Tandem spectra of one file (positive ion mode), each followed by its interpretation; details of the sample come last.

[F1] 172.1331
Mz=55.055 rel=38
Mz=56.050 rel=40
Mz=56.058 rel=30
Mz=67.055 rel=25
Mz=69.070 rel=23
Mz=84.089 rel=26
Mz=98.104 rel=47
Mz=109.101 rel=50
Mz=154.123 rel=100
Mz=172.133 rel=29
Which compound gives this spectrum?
Likely formula C9H17NO2 ([M+H]+, ion C9H18NO2+). Observed at 6.3 min.
Peaks: m/z 55.055 C4H7+; m/z 56.050 C3H6N+; m/z 67.055 C5H7+; m/z 69.070 C5H9+; m/z 109.101 C8H13+; m/z 154.123 C9H16NO+; m/z 172.133 C9H18NO2+ precursor

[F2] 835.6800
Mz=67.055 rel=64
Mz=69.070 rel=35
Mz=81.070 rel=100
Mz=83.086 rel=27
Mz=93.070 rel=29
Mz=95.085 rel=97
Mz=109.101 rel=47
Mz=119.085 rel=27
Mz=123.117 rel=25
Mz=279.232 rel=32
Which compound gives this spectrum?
Low-mass fragments fit 123.117 C9H15+, 119.085 C9H11+, 109.101 C8H13+, 95.085 C7H11+, 93.070 C7H9+, 83.086 C6H11+, 81.070 C6H9+, 69.070 C5H9+, 67.055 C5H7+. Formula: undetermined. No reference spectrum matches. Observed at 6.4 min.

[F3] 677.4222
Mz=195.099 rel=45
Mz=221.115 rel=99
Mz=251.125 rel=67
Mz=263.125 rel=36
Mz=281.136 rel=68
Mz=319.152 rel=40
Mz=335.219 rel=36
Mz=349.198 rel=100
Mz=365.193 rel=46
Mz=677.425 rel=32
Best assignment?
Candidate ion formulas, none certain: C36H62NaO10+ (94% of fragment height). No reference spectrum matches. Observed at 6.4 min.

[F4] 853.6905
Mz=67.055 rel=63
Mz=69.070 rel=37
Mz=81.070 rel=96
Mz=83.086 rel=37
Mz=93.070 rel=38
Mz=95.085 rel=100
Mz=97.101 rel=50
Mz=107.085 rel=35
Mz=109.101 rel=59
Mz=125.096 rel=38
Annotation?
Low-mass fragments fit 125.096 C8H13O+, 109.101 C8H13+, 107.085 C8H11+, 97.101 C7H13+, 95.085 C7H11+, 93.070 C7H9+, 83.086 C6H11+, 81.070 C6H9+, 69.070 C5H9+, 67.055 C5H7+. Formula: undetermined. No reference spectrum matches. Observed at 6.4 min.

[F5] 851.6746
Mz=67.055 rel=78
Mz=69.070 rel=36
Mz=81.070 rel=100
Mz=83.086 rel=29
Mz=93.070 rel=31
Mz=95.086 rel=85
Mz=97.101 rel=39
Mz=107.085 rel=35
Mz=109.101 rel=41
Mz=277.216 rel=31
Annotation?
Ion formula probably C54H91O7+. Another ion of the same compound would help confirm this. Observed at 6.5 min.
Peaks: m/z 67.055 C5H7+; m/z 69.070 C5H9+; m/z 81.070 C6H9+; m/z 83.086 C6H11+; m/z 93.070 C7H9+; m/z 95.086 C7H11+; m/z 97.101 C7H13+; m/z 107.085 C8H11+; m/z 109.101 C8H13+; m/z 277.216 C18H29O2+

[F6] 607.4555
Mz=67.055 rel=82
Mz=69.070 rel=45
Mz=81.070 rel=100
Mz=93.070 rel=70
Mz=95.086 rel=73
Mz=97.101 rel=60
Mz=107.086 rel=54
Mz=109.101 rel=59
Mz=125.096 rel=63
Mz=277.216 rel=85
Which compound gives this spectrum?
Ion formula probably C36H63O7+. Another ion of the same compound would help confirm this. Observed at 6.5 min.
Peaks: m/z 67.055 C5H7+; m/z 69.070 C5H9+; m/z 81.070 C6H9+; m/z 93.070 C7H9+; m/z 95.086 C7H11+; m/z 97.101 C7H13+; m/z 107.086 C8H11+; m/z 109.101 C8H13+; m/z 125.096 C8H13O+; m/z 277.216 C18H29O2+

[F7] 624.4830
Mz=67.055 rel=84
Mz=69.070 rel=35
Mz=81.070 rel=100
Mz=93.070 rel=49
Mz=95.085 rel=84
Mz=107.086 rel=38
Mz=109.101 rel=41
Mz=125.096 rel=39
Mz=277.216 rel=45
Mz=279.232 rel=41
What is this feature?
Candidate ion formulas, none certain: C36H66NO7+ (100% of fragment height). If C36H66NO7+: fragment formulas: 279.232 C18H31O2+, 277.216 C18H29O2+, 125.096 C8H13O+, 109.101 C8H13+, 107.086 C8H11+, 95.085 C7H11+, 93.070 C7H9+, 81.070 C6H9+, 69.070 C5H9+, 67.055 C5H7+. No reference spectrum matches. Observed at 6.5 min.

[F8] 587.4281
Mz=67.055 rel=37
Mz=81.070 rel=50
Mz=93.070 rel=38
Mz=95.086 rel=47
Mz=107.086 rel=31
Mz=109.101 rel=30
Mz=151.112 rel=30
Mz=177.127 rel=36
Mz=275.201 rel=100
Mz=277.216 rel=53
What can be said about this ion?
Ion formula probably C36H59O6+. Observed at 6.6 min.
Peaks: m/z 67.055 C5H7+; m/z 81.070 C6H9+; m/z 93.070 C7H9+; m/z 95.086 C7H11+; m/z 107.086 C8H11+; m/z 109.101 C8H13+; m/z 151.112 C10H15O+; m/z 177.127 C12H17O+; m/z 275.201 C18H27O2+; m/z 277.216 C18H29O2+

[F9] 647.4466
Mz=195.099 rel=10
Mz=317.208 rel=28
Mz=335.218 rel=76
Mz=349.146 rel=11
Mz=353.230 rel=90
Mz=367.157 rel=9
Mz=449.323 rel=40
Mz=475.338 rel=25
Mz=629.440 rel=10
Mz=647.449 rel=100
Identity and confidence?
Formula: undetermined. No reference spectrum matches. Observed at 6.6 min.

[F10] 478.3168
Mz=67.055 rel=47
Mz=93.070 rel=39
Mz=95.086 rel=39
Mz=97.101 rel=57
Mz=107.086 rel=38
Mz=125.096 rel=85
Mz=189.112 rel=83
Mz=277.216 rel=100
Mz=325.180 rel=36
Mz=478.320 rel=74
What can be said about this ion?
Candidate ion formulas, none certain: C27H44NO6+ (95% of fragment height). If C27H44NO6+: assigned ions: 277.216 C18H29O2+, 189.112 C9H17O4+, 125.096 C8H13O+, 107.086 C8H11+, 97.101 C7H13+, 95.086 C7H11+, 93.070 C7H9+, 67.055 C5H7+. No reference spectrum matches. Observed at 6.7 min.

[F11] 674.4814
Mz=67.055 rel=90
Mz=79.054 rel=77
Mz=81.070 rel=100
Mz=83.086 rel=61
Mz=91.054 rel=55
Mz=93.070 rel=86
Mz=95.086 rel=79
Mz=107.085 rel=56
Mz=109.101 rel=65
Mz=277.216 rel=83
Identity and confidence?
Low-mass fragments fit 109.101 C8H13+, 107.085 C8H11+, 95.086 C7H11+, 93.070 C7H9+, 91.054 C7H7+, 83.086 C6H11+, 81.070 C6H9+, 79.054 C6H7+, 67.055 C5H7+. Often a marker: 91.054 (benzyl or tropylium); isomers are possible. Candidate ion formulas, none certain: C36H68NO10+ (100% of fragment height). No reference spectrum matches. Observed at 6.7 min.

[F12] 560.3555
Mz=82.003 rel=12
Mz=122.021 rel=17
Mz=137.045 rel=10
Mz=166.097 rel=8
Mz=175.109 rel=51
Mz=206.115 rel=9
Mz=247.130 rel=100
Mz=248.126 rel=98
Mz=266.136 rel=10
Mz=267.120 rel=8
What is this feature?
Candidate ion formulas, none certain: C30H51NNaO7+ (100% of fragment height). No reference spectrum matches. Observed at 6.8 min.

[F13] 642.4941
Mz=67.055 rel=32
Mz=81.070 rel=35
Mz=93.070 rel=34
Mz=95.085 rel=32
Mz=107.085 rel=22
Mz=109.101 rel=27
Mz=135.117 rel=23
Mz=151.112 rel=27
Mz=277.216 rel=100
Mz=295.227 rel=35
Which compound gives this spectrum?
Likely formula C36H64O8 ([M+NH4]+, ion C36H68NO8+). Another ion of the same compound would help confirm this. Observed at 6.9 min.
Peaks: m/z 67.055 C5H7+; m/z 81.070 C6H9+; m/z 93.070 C7H9+; m/z 95.085 C7H11+; m/z 107.085 C8H11+; m/z 109.101 C8H13+; m/z 135.117 C10H15+; m/z 151.112 C10H15O+; m/z 277.216 C18H29O2+; m/z 295.227 C18H31O3+

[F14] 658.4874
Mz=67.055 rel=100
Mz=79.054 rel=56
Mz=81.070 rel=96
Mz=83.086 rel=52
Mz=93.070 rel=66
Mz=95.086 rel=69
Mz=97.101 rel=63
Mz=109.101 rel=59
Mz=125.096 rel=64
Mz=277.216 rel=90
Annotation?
Likely formula C36H64O9 ([M+NH4]+, ion C36H68NO9+). Another ion of the same compound would help confirm this. Observed at 7.0 min.
Peaks: m/z 67.055 C5H7+; m/z 79.054 C6H7+; m/z 81.070 C6H9+; m/z 83.086 C6H11+; m/z 93.070 C7H9+; m/z 95.086 C7H11+; m/z 97.101 C7H13+; m/z 109.101 C8H13+; m/z 125.096 C8H13O+; m/z 277.216 C18H29O2+

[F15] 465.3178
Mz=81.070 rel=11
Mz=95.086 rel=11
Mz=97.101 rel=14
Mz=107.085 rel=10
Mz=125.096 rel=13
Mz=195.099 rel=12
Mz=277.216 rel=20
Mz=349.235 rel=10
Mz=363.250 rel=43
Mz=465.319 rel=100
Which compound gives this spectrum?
Low-mass fragments fit 125.096 C8H13O+, 107.085 C8H11+, 97.101 C7H13+, 95.086 C7H11+, 81.070 C6H9+. Formula: undetermined. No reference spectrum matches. Observed at 7.0 min.

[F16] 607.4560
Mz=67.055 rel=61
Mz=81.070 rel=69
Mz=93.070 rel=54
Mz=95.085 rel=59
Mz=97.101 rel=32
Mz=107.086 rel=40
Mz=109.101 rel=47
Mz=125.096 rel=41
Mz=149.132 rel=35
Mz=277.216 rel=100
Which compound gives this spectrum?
Ion formula probably C36H63O7+. Another ion of the same compound would help confirm this. Observed at 7.0 min.
Peaks: m/z 67.055 C5H7+; m/z 81.070 C6H9+; m/z 93.070 C7H9+; m/z 95.085 C7H11+; m/z 97.101 C7H13+; m/z 107.086 C8H11+; m/z 109.101 C8H13+; m/z 125.096 C8H13O+; m/z 149.132 C11H17+; m/z 277.216 C18H29O2+

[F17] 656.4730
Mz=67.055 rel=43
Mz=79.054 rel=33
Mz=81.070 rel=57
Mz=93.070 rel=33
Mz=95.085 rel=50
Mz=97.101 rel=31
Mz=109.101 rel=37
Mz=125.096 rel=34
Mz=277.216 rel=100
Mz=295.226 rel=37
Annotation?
Ion formula probably C36H66NO9+. Observed at 7.1 min.
Peaks: m/z 67.055 C5H7+; m/z 79.054 C6H7+; m/z 81.070 C6H9+; m/z 93.070 C7H9+; m/z 95.085 C7H11+; m/z 97.101 C7H13+; m/z 109.101 C8H13+; m/z 125.096 C8H13O+; m/z 277.216 C18H29O2+; m/z 295.226 C18H31O3+

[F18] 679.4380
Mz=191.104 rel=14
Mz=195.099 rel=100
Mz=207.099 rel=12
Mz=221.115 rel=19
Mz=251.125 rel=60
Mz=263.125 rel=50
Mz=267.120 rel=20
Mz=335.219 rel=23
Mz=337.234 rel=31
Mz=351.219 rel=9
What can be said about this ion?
Candidate ion formulas, none certain: C36H64NaO10+ (93% of fragment height). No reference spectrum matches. Observed at 7.1 min.

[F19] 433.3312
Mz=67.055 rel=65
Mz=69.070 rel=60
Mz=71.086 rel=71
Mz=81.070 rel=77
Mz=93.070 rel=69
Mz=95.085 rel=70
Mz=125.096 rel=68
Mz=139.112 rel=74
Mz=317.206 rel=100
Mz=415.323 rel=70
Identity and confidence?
The ion is C27H45O4+. Observed at 7.1 min.
Peaks: m/z 67.055 C5H7+; m/z 69.070 C5H9+; m/z 71.086 C5H11+; m/z 81.070 C6H9+; m/z 93.070 C7H9+; m/z 95.085 C7H11+; m/z 125.096 C8H13O+; m/z 139.112 C9H15O+

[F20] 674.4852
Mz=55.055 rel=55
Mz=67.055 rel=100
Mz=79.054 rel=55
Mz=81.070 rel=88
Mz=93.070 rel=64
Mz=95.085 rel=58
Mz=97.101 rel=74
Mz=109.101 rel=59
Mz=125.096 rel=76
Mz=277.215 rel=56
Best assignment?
Low-mass fragments fit 125.096 C8H13O+, 109.101 C8H13+, 97.101 C7H13+, 95.085 C7H11+, 93.070 C7H9+, 81.070 C6H9+, 79.054 C6H7+, 67.055 C5H7+, 55.055 C4H7+. Candidate ion formulas, none certain: C36H68NO10+ (100% of fragment height). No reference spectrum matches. Observed at 7.1 min.

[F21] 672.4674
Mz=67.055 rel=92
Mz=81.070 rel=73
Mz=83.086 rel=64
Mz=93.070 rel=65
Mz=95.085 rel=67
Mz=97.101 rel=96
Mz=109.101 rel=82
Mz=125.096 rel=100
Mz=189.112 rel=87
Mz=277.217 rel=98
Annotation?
Ion formula probably C36H66NO10+. Observed at 7.3 min.
Peaks: m/z 67.055 C5H7+; m/z 81.070 C6H9+; m/z 83.086 C6H11+; m/z 93.070 C7H9+; m/z 95.085 C7H11+; m/z 97.101 C7H13+; m/z 109.101 C8H13+; m/z 125.096 C8H13O+; m/z 189.112 C9H17O4+; m/z 277.217 C18H29O2+

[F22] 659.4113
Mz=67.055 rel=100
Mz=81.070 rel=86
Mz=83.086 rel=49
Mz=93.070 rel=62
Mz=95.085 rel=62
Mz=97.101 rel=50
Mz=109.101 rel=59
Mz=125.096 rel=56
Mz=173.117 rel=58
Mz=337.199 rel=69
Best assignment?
Low-mass fragments fit 173.117 C9H17O3+, 125.096 C8H13O+, 109.101 C8H13+, 97.101 C7H13+, 95.085 C7H11+, 93.070 C7H9+, 83.086 C6H11+, 81.070 C6H9+, 67.055 C5H7+. Formula: undetermined. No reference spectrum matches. Observed at 7.3 min.

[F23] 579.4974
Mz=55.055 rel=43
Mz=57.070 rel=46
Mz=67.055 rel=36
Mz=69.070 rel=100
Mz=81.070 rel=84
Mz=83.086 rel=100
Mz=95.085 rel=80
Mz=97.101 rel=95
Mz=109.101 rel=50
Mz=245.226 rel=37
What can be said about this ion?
Ion formula probably C36H67O5+. Another ion of the same compound would help confirm this. Observed at 7.3 min.
Peaks: m/z 55.055 C4H7+; m/z 57.070 C4H9+; m/z 67.055 C5H7+; m/z 69.070 C5H9+; m/z 81.070 C6H9+; m/z 83.086 C6H11+; m/z 95.085 C7H11+; m/z 97.101 C7H13+; m/z 109.101 C8H13+; m/z 245.226 C18H29+

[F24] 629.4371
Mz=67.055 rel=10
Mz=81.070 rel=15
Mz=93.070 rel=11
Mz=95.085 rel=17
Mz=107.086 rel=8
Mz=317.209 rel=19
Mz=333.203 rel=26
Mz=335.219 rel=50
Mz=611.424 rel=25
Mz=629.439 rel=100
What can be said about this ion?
Ion formula probably C33H61N2O9+. Observed at 7.3 min.
Peaks: m/z 67.055 C5H7+; m/z 81.070 C6H9+; m/z 93.070 C7H9+; m/z 95.085 C7H11+; m/z 107.086 C8H11+; m/z 333.203 C15H29N2O6+; m/z 629.439 C33H61N2O9+ precursor
Possible structures for C33H57NO9 [M+NH4]+ (probability): C=CC=CC(C)C(OC(N)=O)C(C)C(O)C(C)CC(C)=CC(C)C(O)C(C)C=CC(O)CC(O)C(C)C(O)C(C)C(=O)O, p=0.30; not listed, p=0.70

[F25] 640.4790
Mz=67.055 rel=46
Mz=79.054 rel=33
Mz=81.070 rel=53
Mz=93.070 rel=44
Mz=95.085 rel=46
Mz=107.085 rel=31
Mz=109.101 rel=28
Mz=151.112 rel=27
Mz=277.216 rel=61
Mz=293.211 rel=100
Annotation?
Likely formula C36H62O8 ([M+NH4]+, ion C36H66NO8+). Observed at 7.4 min.
Peaks: m/z 67.055 C5H7+; m/z 79.054 C6H7+; m/z 81.070 C6H9+; m/z 93.070 C7H9+; m/z 95.085 C7H11+; m/z 107.085 C8H11+; m/z 109.101 C8H13+; m/z 151.112 C10H15O+; m/z 277.216 C18H29O2+; m/z 293.211 C18H29O3+

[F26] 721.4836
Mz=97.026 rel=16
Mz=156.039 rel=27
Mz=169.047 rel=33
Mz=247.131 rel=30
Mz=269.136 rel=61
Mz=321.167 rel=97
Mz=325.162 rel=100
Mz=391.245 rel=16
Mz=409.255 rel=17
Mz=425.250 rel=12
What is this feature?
Formula: undetermined. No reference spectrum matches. Observed at 7.4 min.

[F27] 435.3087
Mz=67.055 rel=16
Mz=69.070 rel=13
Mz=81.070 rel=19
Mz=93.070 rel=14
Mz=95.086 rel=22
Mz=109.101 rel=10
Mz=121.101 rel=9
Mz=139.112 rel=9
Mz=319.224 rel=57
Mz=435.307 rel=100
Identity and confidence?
Ion formula probably C24H44NaO5+. Observed at 7.4 min.
Peaks: m/z 67.055 C5H7+; m/z 69.070 C5H9+; m/z 81.070 C6H9+; m/z 93.070 C7H9+; m/z 95.086 C7H11+; m/z 109.101 C8H13+; m/z 139.112 C9H15O+; m/z 319.224 C18H32NaO3+; m/z 435.307 C24H44NaO5+ precursor

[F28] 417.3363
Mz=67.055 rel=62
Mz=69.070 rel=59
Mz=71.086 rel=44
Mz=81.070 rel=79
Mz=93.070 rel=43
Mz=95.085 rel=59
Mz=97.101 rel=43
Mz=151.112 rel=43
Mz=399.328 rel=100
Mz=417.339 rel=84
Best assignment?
The ion is C27H45O3+. Observed at 7.5 min.
Peaks: m/z 67.055 C5H7+; m/z 69.070 C5H9+; m/z 71.086 C5H11+; m/z 81.070 C6H9+; m/z 93.070 C7H9+; m/z 95.085 C7H11+; m/z 97.101 C7H13+; m/z 151.112 C10H15O+; m/z 417.339 C27H45O3+ precursor

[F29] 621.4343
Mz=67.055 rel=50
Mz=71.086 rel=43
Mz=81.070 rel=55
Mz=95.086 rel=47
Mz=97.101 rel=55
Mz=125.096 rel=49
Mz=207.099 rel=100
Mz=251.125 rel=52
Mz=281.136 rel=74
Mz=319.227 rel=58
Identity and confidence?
Ion formula probably C36H61O8+. This scan alone may not settle the call. Observed at 7.5 min.
Peaks: m/z 67.055 C5H7+; m/z 71.086 C5H11+; m/z 81.070 C6H9+; m/z 95.086 C7H11+; m/z 97.101 C7H13+; m/z 125.096 C8H13O+; m/z 319.227 C20H31O3+

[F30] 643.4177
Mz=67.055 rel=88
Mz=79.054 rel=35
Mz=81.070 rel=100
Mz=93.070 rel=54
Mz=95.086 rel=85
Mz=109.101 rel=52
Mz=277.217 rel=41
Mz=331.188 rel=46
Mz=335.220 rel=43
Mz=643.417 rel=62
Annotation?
Ion formula probably C36H60NaO8+. Observed at 7.5 min.
Peaks: m/z 67.055 C5H7+; m/z 79.054 C6H7+; m/z 81.070 C6H9+; m/z 93.070 C7H9+; m/z 95.086 C7H11+; m/z 109.101 C8H13+; m/z 277.217 C18H29O2+; m/z 331.188 C18H28NaO4+; m/z 335.220 C18H32NaO4+; m/z 643.417 C36H60NaO8+ precursor

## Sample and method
Source given for the study: environmental samples
Mass spectrometer: Q Exactive
This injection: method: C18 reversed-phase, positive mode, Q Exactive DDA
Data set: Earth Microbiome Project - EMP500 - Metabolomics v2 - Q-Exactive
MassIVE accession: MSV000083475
